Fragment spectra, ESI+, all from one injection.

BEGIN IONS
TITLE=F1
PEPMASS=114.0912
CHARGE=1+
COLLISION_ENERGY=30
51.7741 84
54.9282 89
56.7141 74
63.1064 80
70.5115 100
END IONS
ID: Tentative composition C6H12NO+. A better scan would help confirm this. Much of the strong signal is not assigned to this ion. Elutes at 2.7 min.

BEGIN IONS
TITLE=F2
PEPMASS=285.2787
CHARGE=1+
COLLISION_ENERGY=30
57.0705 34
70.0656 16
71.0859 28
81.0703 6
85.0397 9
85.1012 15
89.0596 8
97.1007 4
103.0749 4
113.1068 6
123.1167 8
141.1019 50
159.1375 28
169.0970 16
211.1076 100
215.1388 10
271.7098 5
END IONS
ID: Low-mass fragments fit 159.1375 C9H19O2+, 89.0596 C4H9O2+, 85.1012 C6H13+, 85.0397 C3H5N2O+, 81.0703 C6H9+, 71.0859 C5H11+, 70.0656 C4H8N+, 57.0705 C4H9+. Commonly read as 70.0656 (proline immonium), though other structures fit. No formula scored well. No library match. Elutes at 2.9 min.

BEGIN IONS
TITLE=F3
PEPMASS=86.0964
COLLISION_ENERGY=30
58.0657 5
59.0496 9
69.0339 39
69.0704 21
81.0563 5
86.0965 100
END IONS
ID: Composition C5H12N+; not identified further. A better scan would help confirm this. The spectrum may be mixed. Elutes at 2.7 min.

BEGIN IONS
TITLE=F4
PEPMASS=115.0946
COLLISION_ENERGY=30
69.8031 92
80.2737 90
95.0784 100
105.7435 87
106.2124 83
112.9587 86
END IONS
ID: Tentative composition C6H12NO+. The selected precursor is its M+1 isotope peak. The spectrum may be mixed. Elutes at 2.8 min.

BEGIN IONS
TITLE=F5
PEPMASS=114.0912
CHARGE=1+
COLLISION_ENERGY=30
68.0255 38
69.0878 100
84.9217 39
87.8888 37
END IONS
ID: Tentative composition C6H12NO+. Much of the strong signal is not assigned to this ion. Elutes at 3.0 min.

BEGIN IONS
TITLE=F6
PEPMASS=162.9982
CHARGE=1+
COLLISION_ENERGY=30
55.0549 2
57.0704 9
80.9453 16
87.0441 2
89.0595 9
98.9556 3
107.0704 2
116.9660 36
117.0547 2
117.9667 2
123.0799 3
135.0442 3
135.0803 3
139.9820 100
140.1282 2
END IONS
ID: Reads as inorganic or metal-containing ion. The spectrum may be mixed. Elutes at 2.9 min.

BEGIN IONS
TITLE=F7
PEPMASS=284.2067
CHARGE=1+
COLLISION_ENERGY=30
57.0705 18 C4H9+
70.0655 17
71.0859 20 C5H11+
89.0597 56 C4H9O2+ loss of C8H21NO4
103.0390 12 C4H7O3+ loss of C8H23NO3
116.0704 16
133.0856 35
159.1379 18 C9H19O2+ loss of C3H11NO4
195.1236 10
239.1487 100 C10H23O6+ loss of C2H7N
END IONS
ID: Likely formula C12H26O6 ([M+NH4]+, ion C12H30NO6+). Likely class: Organooxygen compounds. A better scan would help confirm this. Elutes at 2.9 min.
Chance of each structure for C12H26O6 [M+NH4]+: 3,6,9,12,15-Pentaoxaheptadecan-1-ol, CCOCCOCCOCCOCCOCCO (49%) | not listed (51%)

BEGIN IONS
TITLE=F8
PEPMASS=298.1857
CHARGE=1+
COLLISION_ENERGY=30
70.0655 39 C4H8N+
87.0440 56 C4H7O2+
103.0387 61 C4H7O3+ loss of C8H21NO4
105.0772 31
166.0580 36
235.1166 69 C10H19O6+ loss of C2H9NO
253.1272 100 C10H21O7+ loss of C2H7N
260.3263 38
END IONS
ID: Tentative composition C12H28NO7+. A better scan would help confirm this. Elutes at 2.7 min.

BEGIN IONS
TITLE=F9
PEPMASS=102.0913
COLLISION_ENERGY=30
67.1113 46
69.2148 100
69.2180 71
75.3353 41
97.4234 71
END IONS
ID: Tentative composition C5H12NO+. A better scan would help confirm this. Much of the strong signal is not assigned to this ion. The spectrum may be mixed. Elutes at 2.9 min.

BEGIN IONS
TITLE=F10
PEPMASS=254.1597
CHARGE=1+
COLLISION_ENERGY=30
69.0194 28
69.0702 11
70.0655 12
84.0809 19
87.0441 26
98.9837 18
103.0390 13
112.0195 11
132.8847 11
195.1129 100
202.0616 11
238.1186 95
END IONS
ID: No formula scored well. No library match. Elutes at 2.8 min.

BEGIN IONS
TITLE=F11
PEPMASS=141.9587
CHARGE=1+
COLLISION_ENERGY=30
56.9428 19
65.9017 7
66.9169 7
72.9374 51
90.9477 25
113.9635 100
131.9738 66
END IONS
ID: Reads as inorganic or metal-containing ion. Elutes at 2.9 min.

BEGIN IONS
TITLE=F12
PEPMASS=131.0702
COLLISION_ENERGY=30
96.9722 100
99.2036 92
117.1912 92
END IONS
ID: Tentative composition C6H11O3+. A better scan would help confirm this. Much of the strong signal is not assigned to this ion. The spectrum may be mixed. Elutes at 2.7 min.

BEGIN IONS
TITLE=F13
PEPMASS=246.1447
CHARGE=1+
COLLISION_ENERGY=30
69.0703 25 C5H9+ loss of C5H11N3O4
70.0292 12 C3H4NO+ loss of C7H16N2O3
86.0965 94 C5H12N+ loss of C5H8N2O4
87.0553 44 C3H7N2O+ loss of C7H13NO3
98.0237 11 C4H4NO2+ loss of C6H16N2O2
110.0237 15 C5H4NO2+ loss of C5H16N2O2
113.1073 12 C6H13N2+ loss of C4H7NO4
132.1017 32 C6H14NO2+ loss of C4H6N2O2
141.1020 57 C7H13N2O+ loss of C3H7NO3
143.1178 48 C7H15N2O+ loss of C3H5NO3
155.1181 11 C8H15N2O+ loss of C2H5NO3
166.0861 75 C9H12NO2+ loss of CH8N2O2
183.1127 11 C9H15N2O2+ loss of CH5NO2
187.1076 57 C8H15N2O3+ loss of C2H5NO
200.1390 24 C9H18N3O2+ loss of CH2O2
201.1232 21 C9H17N2O3+ loss of CH3NO
212.0916 100
229.1182 50 C10H17N2O4+ loss of NH3
END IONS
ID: Likely formula C10H19N3O4 ([M+H]+, ion C10H20N3O4+). Likely class: Carboxylic acids and derivatives. Elutes at 3.0 min.
Chance of each structure for C10H19N3O4 [M+H]+: Asparaginyl-Isoleucine, CCC(C)C(NC(=O)C(N)CC(N)=O)C(=O)O (18%) | Asn-Leu, CC(C)CC(NC(=O)C(N)CC(N)=O)C(=O)O (4%) | not listed (78%)

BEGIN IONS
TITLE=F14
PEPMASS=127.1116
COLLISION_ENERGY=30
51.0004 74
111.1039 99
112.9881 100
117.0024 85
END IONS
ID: Tentative composition C8H15O+. Much of the strong signal is not assigned to this ion. The spectrum may be mixed. Elutes at 3.0 min.

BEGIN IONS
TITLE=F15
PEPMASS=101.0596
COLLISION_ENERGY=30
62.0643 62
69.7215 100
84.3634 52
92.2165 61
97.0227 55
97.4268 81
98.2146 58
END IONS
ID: Tentative composition C5H9O2+. A better scan would help confirm this. Much of the strong signal is not assigned to this ion. The spectrum may be mixed. Elutes at 2.8 min.

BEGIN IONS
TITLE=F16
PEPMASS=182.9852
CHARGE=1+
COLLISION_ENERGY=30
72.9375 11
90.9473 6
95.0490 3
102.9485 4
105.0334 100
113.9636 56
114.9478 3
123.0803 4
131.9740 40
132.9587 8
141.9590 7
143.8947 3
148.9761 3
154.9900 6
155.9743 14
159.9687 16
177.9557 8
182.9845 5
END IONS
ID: Reads as inorganic or metal-containing ion. Elutes at 2.9 min.

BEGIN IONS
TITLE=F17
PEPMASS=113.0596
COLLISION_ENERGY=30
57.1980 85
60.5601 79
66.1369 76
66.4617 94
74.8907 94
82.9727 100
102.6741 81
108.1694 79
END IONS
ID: Tentative composition C6H9O2+. A better scan would help confirm this. Much of the strong signal is not assigned to this ion. Elutes at 2.7 min.

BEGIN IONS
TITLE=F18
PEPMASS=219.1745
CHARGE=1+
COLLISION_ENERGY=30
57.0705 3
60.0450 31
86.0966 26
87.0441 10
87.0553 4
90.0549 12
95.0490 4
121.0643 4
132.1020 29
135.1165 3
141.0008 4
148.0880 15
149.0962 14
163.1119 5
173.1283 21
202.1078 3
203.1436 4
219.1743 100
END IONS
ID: Low-mass fragments fit 163.1119 C11H15O+, 149.0962 C10H13O+, 135.1165 C10H15+, 95.0490 C6H7O+. No formula scored well. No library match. The spectrum may be mixed. Elutes at 2.9 min.

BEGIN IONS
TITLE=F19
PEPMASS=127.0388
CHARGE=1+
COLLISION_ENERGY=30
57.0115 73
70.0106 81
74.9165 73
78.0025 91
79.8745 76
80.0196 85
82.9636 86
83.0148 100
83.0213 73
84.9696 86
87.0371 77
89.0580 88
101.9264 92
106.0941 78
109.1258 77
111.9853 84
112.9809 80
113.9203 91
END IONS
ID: Tentative composition C6H7O3+. A better scan would help confirm this. Much of the strong signal is not assigned to this ion. Elutes at 2.7 min.

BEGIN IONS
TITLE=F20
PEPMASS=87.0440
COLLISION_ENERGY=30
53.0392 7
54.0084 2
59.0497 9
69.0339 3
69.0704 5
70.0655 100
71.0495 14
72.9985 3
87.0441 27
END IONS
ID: Low-mass fragments fit 71.0495 C4H7O+, 59.0497 C3H7O+. No formula scored well. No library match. Elutes at 2.7 min.

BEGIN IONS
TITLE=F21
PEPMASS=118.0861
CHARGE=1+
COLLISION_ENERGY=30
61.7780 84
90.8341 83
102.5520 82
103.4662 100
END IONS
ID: Tentative composition C5H12NO2+. A better scan would help confirm this. Much of the strong signal is not assigned to this ion. Elutes at 2.9 min.

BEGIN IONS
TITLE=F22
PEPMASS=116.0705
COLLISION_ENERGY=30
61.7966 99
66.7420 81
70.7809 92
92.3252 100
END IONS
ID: Tentative composition C5H10NO2+. A better scan would help confirm this. Much of the strong signal is not assigned to this ion. Elutes at 2.8 min.

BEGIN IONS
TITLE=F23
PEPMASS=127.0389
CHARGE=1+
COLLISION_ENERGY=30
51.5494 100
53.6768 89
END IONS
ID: Composition C6H7O3+; not identified further. This ion alone may not settle the call. Much of the strong signal is not assigned to this ion. Elutes at 3.0 min.

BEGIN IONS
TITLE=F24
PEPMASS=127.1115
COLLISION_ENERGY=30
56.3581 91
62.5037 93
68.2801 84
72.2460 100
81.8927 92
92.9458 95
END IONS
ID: Tentative composition C8H15O+. A better scan would help confirm this. Much of the strong signal is not assigned to this ion. The spectrum may be mixed. Elutes at 2.7 min.

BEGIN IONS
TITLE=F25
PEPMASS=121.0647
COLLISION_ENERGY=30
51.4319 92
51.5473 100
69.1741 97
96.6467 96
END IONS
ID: Composition C8H9O+; not identified further. Possibly formed in the source. Much of the strong signal is not assigned to this ion. The spectrum may be mixed. Elutes at 2.8 min.

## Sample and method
Instrument: Thermo Scientific Q Exactive Plus
MassIVE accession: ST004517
